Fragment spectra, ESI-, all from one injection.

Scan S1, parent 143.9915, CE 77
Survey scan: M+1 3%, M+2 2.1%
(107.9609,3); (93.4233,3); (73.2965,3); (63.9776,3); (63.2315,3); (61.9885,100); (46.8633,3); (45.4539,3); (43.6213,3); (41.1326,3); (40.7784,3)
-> Likely salt cluster ion: C2H3NO5Na-. This scan alone may not settle the call. Confidence 0.95. RT = 9.5 min

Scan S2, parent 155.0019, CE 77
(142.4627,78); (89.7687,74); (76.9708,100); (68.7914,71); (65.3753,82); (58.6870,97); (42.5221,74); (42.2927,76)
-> Tentative composition C3H7O5S-. This scan alone may not settle the call. Some main peaks are unassigned, so the spectrum may be mixed. RT = 9.6 min

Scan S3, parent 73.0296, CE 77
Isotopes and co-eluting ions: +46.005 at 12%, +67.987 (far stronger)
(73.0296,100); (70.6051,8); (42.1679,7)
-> Tentative composition C3H5O2-. This scan alone may not settle the call. RT = 9.5 min

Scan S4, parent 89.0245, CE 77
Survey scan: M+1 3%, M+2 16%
(89.0245,100) C3H5O3- precursor; (86.7709,9); (48.2809,9); (43.0190,44) C2H3O- (CH2O2 lost)
-> Composition C3H5O3-; not identified further. This scan alone may not settle the call. Confidence 0.98. RT = 9.5 min

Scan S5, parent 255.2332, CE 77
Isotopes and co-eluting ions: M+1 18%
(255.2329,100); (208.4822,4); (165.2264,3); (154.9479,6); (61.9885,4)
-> Composition C16H31O2-; not identified further. This scan alone may not settle the call. RT = 9.6 min

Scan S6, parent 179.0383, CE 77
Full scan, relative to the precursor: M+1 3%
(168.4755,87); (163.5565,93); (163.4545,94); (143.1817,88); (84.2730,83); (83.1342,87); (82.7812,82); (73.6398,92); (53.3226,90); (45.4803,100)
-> Tentative composition C6H11O4S-. This scan alone may not settle the call. Some main peaks are unassigned, so the spectrum may be mixed. RT = 9.5 min

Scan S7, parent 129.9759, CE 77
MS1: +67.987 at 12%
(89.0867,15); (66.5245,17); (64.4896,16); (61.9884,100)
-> Likely salt cluster ion: CHNO5Na-. This scan alone may not settle the call. Confidence 0.95. RT = 9.6 min

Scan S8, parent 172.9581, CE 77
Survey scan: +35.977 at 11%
(163.2640,9); (154.9477,100) C2H3O4S2- (H2O lost); (96.2635,8); (82.8057,9); (76.9704,29) CHO2S- (CH4O3S lost); (75.4676,8); (46.1138,8)
-> Tentative composition C2H5O5S2-. This scan alone may not settle the call. Confidence 0.84. RT = 9.5 min

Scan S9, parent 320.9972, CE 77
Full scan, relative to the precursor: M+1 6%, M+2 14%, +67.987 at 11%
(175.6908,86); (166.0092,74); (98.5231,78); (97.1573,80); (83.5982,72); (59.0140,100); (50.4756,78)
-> Likely salt cluster ion: C8H12O8Na2K-. This scan alone may not settle the call. Confidence 0.95. RT = 9.6 min

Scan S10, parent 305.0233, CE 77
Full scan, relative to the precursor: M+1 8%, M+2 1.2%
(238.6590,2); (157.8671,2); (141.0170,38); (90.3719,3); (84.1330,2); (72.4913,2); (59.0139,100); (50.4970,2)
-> Likely salt cluster ion: C8H12O8Na3-. This scan alone may not settle the call. Confidence 0.95. RT = 9.5 min

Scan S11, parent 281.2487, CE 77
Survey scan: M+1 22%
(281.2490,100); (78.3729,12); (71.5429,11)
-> Composition C18H33O2-; not identified further. This scan alone may not settle the call. RT = 9.6 min

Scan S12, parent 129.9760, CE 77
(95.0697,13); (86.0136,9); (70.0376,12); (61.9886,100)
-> Likely salt cluster ion: CHNO5Na-. This scan alone may not settle the call. Confidence 0.95. RT = 9.5 min

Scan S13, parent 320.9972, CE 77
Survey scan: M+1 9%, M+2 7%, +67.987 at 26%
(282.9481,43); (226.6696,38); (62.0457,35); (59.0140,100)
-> Likely salt cluster ion: C8H12O8Na2K-. This scan alone may not settle the call. Confidence 0.95. RT = 9.5 min

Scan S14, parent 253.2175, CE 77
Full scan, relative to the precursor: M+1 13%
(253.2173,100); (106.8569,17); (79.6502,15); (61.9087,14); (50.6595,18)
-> Composition C16H29O2-; not identified further. This scan alone may not settle the call. RT = 9.5 min

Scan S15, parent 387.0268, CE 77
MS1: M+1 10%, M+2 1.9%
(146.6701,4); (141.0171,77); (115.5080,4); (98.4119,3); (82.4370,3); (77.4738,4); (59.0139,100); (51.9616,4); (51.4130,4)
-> Likely salt cluster ion: C10H15O10Na4-. This scan alone may not settle the call. Confidence 0.80. RT = 9.5 min

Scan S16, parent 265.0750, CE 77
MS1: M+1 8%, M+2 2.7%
(125.9165,13); (62.2891,17); (62.1801,18); (59.0139,100) C2H3O2-
-> Tentative composition C10H17O6S-. This scan alone may not settle the call. Confidence 0.82. RT = 9.6 min

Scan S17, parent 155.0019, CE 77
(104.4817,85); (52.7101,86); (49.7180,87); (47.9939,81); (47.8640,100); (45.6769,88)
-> Tentative composition C3H7O5S-. This scan alone may not settle the call. Some main peaks are unassigned, so the spectrum may be mixed. RT = 9.5 min

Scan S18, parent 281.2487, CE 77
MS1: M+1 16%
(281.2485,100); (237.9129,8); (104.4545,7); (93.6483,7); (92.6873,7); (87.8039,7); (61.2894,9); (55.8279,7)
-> Composition C18H33O2-; not identified further. This scan alone may not settle the call. RT = 9.5 min

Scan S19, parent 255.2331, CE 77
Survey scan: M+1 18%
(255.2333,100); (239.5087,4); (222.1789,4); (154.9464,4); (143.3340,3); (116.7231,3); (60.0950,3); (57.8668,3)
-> Composition C16H31O2-; not identified further. This scan alone may not settle the call. RT = 9.5 min

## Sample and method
Sample origin: Escherichia coli
Mass spectrometer: Thermo Orbitrap Exploris 240
Run details: time: 4 h; material: bacterial cell pellet; treatment: untreated growth control; strain: clinical isolate
Project: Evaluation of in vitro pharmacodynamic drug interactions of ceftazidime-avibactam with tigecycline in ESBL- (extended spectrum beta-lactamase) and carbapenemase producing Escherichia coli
